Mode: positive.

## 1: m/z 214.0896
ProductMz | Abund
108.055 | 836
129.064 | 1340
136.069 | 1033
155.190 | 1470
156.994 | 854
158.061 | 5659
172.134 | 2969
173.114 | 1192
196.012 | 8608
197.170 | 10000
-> No formula scored well. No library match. Eluted at 0.2 min.

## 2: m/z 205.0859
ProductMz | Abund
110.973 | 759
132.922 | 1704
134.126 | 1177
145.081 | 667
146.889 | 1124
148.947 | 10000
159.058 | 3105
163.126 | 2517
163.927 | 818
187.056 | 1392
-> Ion formula probably C12H13O3+. This scan alone may not settle the call. Much of the strong signal is not assigned to this ion. Eluted at 0.4 min.

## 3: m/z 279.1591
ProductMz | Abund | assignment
149.023 | 10000 | C8H5O3+ (loss of C8H18O)
158.904 | 563 | 
196.926 | 430 | 
218.934 | 671 | 
220.888 | 426 | 
220.970 | 1186 | 
229.924 | 1161 | 
239.920 | 1076 | 
252.928 | 779 | 
260.866 | 297 | 
-> Ion C16H23O4+, likely [M+H]+ of C16H22O4; structure open. This scan alone may not settle the call. Eluted at 0.5 min.

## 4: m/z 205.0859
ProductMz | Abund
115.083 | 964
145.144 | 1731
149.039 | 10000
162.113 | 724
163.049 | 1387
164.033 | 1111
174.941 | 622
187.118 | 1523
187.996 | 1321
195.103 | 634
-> Ion formula probably C12H13O3+. This scan alone may not settle the call. Eluted at 0.8 min.

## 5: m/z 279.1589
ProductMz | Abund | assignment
149.023 | 10000 | C8H5O3+ (loss of C8H18O)
158.903 | 517 | 
196.927 | 302 | 
220.909 | 341 | 
220.971 | 1258 | 
229.924 | 980 | 
239.921 | 505 | 
252.927 | 536 | 
260.848 | 493 | 
261.216 | 306 | 
-> Ion formula C16H23O4+; adduct and structure open. This scan alone may not settle the call. Eluted at 0.9 min.

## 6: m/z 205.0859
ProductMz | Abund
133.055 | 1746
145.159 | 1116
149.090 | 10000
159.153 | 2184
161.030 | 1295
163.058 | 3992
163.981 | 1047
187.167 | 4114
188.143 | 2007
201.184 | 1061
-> Ion formula probably C12H13O3+. This scan alone may not settle the call. Much of the strong signal is not assigned to this ion. Eluted at 1.2 min.

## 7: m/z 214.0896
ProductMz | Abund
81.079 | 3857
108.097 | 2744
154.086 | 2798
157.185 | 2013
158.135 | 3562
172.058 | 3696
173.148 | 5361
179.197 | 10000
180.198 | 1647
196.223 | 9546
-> Small ions: 154.086 C8H12NO2+. No formula scored well. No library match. Eluted at 1.4 min.

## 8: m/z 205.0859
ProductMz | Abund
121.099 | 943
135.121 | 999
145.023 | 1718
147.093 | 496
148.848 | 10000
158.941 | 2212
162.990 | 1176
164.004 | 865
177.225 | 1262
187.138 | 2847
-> Ion formula probably C12H13O3+. This scan alone may not settle the call. Much of the strong signal is not assigned to this ion. Eluted at 1.8 min.

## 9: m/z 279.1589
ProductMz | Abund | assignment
149.023 | 10000 | C8H5O3+ (loss of C8H18O)
158.903 | 218 | 
172.060 | 183 | 
196.928 | 280 | 
218.934 | 302 | 
220.971 | 684 | 
229.924 | 315 | 
239.923 | 258 | 
252.927 | 322 | 
260.847 | 204 | 
-> Ion C16H23O4+, likely [M+H]+ of C16H22O4; structure open. This scan alone may not settle the call. Eluted at 1.9 min.
Ranked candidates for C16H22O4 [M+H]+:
Dibutyl phthalate, CCCCOC(=O)c1ccccc1C(=O)OCCCC 0.29
Diisobutyl phthalate, CC(C)COC(=O)c1ccccc1C(=O)OCC(C)C 0.09
MEHP, CCCCC(CC)COC(=O)c1ccccc1C(=O)O 0.06
Octyl hydrogen phthalate, CCCCCCCCOC(=O)c1ccccc1C(=O)O 0.04
not listed 0.52

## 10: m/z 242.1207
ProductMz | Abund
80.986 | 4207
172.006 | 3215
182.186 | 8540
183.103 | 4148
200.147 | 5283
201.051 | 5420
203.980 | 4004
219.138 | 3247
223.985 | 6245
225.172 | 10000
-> Ion formula probably C12H20NO2S+. This scan alone may not settle the call. Much of the strong signal is not assigned to this ion. Eluted at 2.0 min.

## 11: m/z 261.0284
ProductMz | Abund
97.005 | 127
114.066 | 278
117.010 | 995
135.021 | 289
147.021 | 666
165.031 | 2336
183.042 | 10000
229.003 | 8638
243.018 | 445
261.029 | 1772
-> Reads as metal adduct ion. Eluted at 2.3 min.

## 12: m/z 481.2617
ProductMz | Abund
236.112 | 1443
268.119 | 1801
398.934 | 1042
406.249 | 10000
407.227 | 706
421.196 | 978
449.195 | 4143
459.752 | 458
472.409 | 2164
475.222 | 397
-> Ion formula probably C20H42NaO11+. Another ion of the same compound would help confirm this. Eluted at 2.5 min.

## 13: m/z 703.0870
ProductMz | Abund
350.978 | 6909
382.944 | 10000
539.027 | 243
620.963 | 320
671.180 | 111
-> Tentative formulas, best first: C25H29NaO20P+, score 0.28; C20H33O23P2+, score 0.24. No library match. Eluted at 2.6 min.

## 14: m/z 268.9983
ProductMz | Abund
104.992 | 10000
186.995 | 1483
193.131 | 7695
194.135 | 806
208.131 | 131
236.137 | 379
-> Probably not a sample metabolite as such: salt cluster ion, C6H9O6Na4+. This scan alone may not settle the call. Eluted at 2.6 min.

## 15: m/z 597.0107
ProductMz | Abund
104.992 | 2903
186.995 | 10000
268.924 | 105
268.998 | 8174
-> Probably not a sample metabolite as such: salt cluster ion, C14H21O14Na8+. Eluted at 2.7 min.

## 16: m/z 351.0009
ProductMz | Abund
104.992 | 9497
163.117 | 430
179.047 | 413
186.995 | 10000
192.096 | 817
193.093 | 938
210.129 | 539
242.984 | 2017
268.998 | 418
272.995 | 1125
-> Probably not a sample metabolite as such: salt cluster ion, C8H12O8Na5+. Eluted at 2.7 min.

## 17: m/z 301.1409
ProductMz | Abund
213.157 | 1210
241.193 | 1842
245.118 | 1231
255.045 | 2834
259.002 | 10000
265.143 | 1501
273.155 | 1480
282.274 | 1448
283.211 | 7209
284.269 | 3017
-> Ion formula probably C16H22NaO4+. This scan alone may not settle the call. Eluted at 2.8 min.

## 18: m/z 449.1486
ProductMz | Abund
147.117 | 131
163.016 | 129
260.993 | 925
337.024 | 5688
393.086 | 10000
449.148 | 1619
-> Precursor loses C4H8 to 393.086. Tentative formulas, best first: C19H31O8P2+, score 0.34. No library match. Eluted at 2.9 min.

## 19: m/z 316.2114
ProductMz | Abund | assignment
102.091 | 4031 | C5H12NO+
115.039 | 148 | 
123.117 | 1152 | C9H15+ (loss of C7H15NO5)
128.107 | 200 | C7H14NO+ (loss of C9H16O4)
133.050 | 70 | 
159.065 | 71 | 
176.092 | 371 | C7H14NO4+ (loss of C9H16O)
184.170 | 229 | C11H22NO+ (loss of C5H8O4)
216.123 | 1231 | C10H18NO4+ (loss of C6H12O)
316.212 | 10000 | C16H30NO5+ (precursor)
-> [M+H]+ of C16H29NO5; best candidate, uncertain: COC(=O)CCC(=O)OCCN1C(C)(C)CC(O)CC1(C)C. Eluted at 3.0 min.
Ranked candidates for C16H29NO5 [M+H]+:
COC(=O)CCC(=O)OCCN1C(C)(C)CC(O)CC1(C)C 0.61
C=C(CC(=O)OC)OOCCN1C(C)(C)CC(O)CC1(C)C 0.07
COC(=O)CCC(=O)OCCN1C(C)(C)CCC(O)C1(C)C 0.05
not listed 0.27

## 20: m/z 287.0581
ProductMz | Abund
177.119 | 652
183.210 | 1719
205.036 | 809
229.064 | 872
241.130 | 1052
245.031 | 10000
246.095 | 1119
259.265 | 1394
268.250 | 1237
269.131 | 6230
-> Ion formula probably C15H12ClN2O2+. This scan alone may not settle the call. Much of the strong signal is not assigned to this ion. Eluted at 3.4 min.

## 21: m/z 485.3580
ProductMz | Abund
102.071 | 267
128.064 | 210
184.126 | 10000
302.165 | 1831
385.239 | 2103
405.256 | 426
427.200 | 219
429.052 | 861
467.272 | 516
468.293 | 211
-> Ion formula probably C26H49N2O6+. This scan alone may not settle the call. Eluted at 3.4 min.

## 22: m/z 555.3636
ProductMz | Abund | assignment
166.157 | 482 | 
216.089 | 1946 | C12H12N2O2+•
298.152 | 8389 | C14H22N2O5+•
341.215 | 2363 | 
423.290 | 10000 | C28H39O3+ (loss of CH12N2O5)
495.041 | 509 | 
498.846 | 815 | 
537.205 | 425 | 
538.253 | 430 | 
547.025 | 983 | 
-> Ion C29H51N2O8+, likely [M+H]+ of C29H50N2O8; structure open. This scan alone may not settle the call. Eluted at 3.5 min.

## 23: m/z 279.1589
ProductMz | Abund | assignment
92.940 | 116 | 
109.102 | 128 | 
128.026 | 224 | 
149.023 | 10000 | C8H5O3+ (loss of C8H18O)
153.021 | 423 | 
157.008 | 118 | 
184.144 | 101 | 
236.165 | 109 | 
261.219 | 144 | 
263.012 | 217 | 
-> [M+H]+ of C16H22O4; a weak lead is Dibutyl phthalate, CCCCOC(=O)c1ccccc1C(=O)OCCCC or something close to it. Class: Benzene and substituted derivatives. Eluted at 3.5 min.
Ranked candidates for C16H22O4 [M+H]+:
Dibutyl phthalate, CCCCOC(=O)c1ccccc1C(=O)OCCCC 0.51
Diisobutyl phthalate, CC(C)COC(=O)c1ccccc1C(=O)OCC(C)C 0.07
MEHP, CCCCC(CC)COC(=O)c1ccccc1C(=O)O 0.05
not listed 0.37

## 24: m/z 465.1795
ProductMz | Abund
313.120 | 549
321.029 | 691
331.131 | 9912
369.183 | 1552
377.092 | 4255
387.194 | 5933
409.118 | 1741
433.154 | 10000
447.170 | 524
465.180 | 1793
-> Precursor loses CH4O to 433.154, C4H8 to 409.118. Tentative formulas, best first: C20H35O8P2+, score 0.81. Top candidate: [M+H]+ of C20H34O8P2. If C20H35O8P2+: assigned ions: 447.170 C20H33O7P2+, 433.154 C19H31O7P2+, 409.118 C16H27O8P2+, 377.092 C15H23O7P2+, 369.183 C19H30O5P+, 321.029 C11H15O7P2+, 313.120 C15H22O5P+. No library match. Eluted at 3.7 min.

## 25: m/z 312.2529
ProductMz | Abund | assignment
95.049 | 908 | C6H7O+
121.065 | 1935 | C8H9O+ (loss of C10H25NO2)
142.940 | 724 | 
165.091 | 1446 | C10H13O2+ (loss of C8H21NO)
183.102 | 6760 | C10H15O3+ (loss of C8H19N)
249.186 | 429 | 
253.890 | 930 | 
277.218 | 491 | 
280.201 | 414 | 
312.251 | 10000 | C18H34NO3+ (precursor)
-> [M+NH4]+ of C18H30O3; a weak lead is NP-40, CC(C)(C)CC(C)(C)c1ccc(OCCOCCO)cc1 or something close to it. Eluted at 4.0 min.
Ranked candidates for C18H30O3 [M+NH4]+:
NP-40, CC(C)(C)CC(C)(C)c1ccc(OCCOCCO)cc1 0.43
not listed 0.57

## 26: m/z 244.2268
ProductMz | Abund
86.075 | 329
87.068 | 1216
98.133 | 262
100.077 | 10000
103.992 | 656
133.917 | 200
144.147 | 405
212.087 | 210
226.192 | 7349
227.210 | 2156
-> Ion formula probably C14H30NO2+. Eluted at 4.1 min.

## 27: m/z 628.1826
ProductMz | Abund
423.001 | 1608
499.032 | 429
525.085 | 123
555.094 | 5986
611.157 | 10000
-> Precursor loses NH3 to 611.157. Tentative formulas, best first: C22H34N3O18+, score 0.74; C25H35NNaO16+, score 0.16. If C22H34N3O18+: assigned ions: 611.157 C22H31N2O18+, 555.094 C18H23N2O18+, 499.032 C14H15N2O18+, 423.001 C8H11N2O18+. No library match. Eluted at 4.1 min.

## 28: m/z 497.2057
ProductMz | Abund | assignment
97.005 | 1721 | CH6O3P+
167.047 | 786 | C5H12O4P+
189.031 | 2039 | C7H10O4P+
197.058 | 5107 | C6H14O5P+
241.063 | 1301 | C11H14O4P+
245.094 | 10000 | C11H18O4P+
301.156 | 3628 | C15H26O4P+ (loss of C6H13O5P)
401.209 | 5381 | C20H34O6P+ (loss of CH5O3P)
419.220 | 1603 | 
447.170 | 1251 | C20H33O7P2+ (loss of CH6O2)
-> Ion formula probably C21H39O9P2+. Eluted at 4.3 min.

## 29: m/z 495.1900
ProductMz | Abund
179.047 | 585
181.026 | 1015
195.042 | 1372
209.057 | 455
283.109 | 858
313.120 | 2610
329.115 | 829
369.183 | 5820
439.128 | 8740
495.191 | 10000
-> Precursor loses C4H8 to 439.128. Tentative formulas, best first: C21H37O9P2+, score 0.84. Top candidate: [M+H]+ of C21H36O9P2. If C21H37O9P2+: peaks explained: 439.128 C17H29O9P2+, 369.183 C19H30O5P+, 329.115 C15H22O6P+, 313.120 C15H22O5P+, 283.109 C14H20O4P+, 209.057 C7H14O5P+, 195.042 C6H12O5P+, 181.026 C5H10O5P+, 179.047 C6H12O4P+. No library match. Eluted at 4.4 min.

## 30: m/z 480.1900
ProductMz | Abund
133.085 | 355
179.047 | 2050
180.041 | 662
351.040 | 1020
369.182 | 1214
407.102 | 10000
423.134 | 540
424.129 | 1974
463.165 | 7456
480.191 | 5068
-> Precursor loses NH3 to 463.165. No formula scored well. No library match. Eluted at 4.4 min.

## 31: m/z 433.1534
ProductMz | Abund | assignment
117.010 | 3140 | 
147.021 | 1846 | C5H8O3P+
165.031 | 362 | C5H10O4P+
175.016 | 443 | C6H8O4P+
241.063 | 295 | C11H14O4P+ (loss of C8H17O3P)
244.998 | 348 | C5H11O7P2+ (loss of C14H20)
321.029 | 2852 | C11H15O7P2+ (loss of C8H16)
347.081 | 638 | C14H21O6P2+ (loss of C5H10O)
377.092 | 6592 | C15H23O7P2+ (loss of C4H8)
433.155 | 10000 | C19H31O7P2+ (precursor)
-> Ion formula probably C19H31O7P2+. Eluted at 4.4 min.
Ranked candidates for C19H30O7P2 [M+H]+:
CC(C)(C)c1ccc(OP2(=O)OCC3(COP(=O)(O)C3)CO2)c(C(C)(C)C)c1 (in silico) 0.16
not listed 0.84

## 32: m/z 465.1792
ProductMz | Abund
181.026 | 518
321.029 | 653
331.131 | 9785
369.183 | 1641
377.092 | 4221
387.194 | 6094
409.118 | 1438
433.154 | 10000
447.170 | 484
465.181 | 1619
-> Precursor loses CH4O to 433.154, C4H8 to 409.118. Tentative formulas, best first: C20H35O8P2+, score 0.81. Top candidate: [M+H]+ of C20H34O8P2. If C20H35O8P2+: peaks explained: 447.170 C20H33O7P2+, 433.154 C19H31O7P2+, 409.118 C16H27O8P2+, 377.092 C15H23O7P2+, 369.183 C19H30O5P+, 321.029 C11H15O7P2+, 181.026 C5H10O5P+. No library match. Eluted at 4.5 min.

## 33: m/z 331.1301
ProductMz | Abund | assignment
101.060 | 588 | C5H9O2+
175.015 | 6284 | C6H8O4P+ (loss of C9H16O2)
181.026 | 162 | 
186.058 | 77 | 
227.047 | 556 | C10H12O4P+ (loss of C5H12O2)
231.078 | 2001 | C10H16O4P+ (loss of C5H8O2)
275.068 | 1876 | C11H16O6P+ (loss of C4H8)
331.130 | 10000 | C15H24O6P+ (precursor)
-> Ion formula probably C15H24O6P+. Eluted at 4.7 min.
Ranked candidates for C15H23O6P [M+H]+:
CCCCOP(=O)(OCC1(CO)COC1)Oc1ccccc1 (in silico) 0.15
not listed 0.85

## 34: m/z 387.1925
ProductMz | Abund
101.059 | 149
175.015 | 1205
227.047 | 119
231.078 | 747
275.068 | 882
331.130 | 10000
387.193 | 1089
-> Precursor loses C4H8 to 331.130. Tentative formulas, best first: C19H32O6P+, score 0.59; C24H28NaO3+, score 0.09. Top candidate: [M+H]+ of C19H31O6P. If C19H32O6P+: peaks explained: 331.130 C15H24O6P+, 275.068 C11H16O6P+, 231.078 C10H16O4P+, 175.015 C6H8O4P+. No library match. Eluted at 4.7 min.

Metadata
Mass spectrometer: LTQ Velos ETD
Run type: pooled QC
Method: lipidomics LC-MS/MS positive mode
Project: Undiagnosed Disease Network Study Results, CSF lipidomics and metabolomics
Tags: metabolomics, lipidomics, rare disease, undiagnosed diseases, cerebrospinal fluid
